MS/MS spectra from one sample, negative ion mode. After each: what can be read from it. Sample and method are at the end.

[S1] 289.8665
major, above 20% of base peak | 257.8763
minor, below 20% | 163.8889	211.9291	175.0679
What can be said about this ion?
Reads as inorganic or metal-containing ion. This scan alone may not settle the call. Estimated probability 0.78. Retention 2020 s. CE 21.5.

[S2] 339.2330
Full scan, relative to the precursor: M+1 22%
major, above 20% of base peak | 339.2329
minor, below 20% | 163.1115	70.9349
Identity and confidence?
Composition C23H31O2-; not identified further. This scan alone may not settle the call. Retention 2021 s. CE 21.5.

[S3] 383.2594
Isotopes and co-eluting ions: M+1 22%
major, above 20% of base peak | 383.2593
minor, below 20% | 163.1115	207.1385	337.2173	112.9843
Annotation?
Ion C25H35O3-, likely [M-H]- of C25H36O3; structure open. Retention 2021 s. CE 21.5.

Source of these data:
Organism: Solanum lycopersicum
Acquired on: Thermo Q Exactive Plus Orbitrap
Method: C30 reversed phase, negative mode
Material: roots
Treatment: hypoxia (48 h waterlogging)
Strain: Moneymaker
Extract: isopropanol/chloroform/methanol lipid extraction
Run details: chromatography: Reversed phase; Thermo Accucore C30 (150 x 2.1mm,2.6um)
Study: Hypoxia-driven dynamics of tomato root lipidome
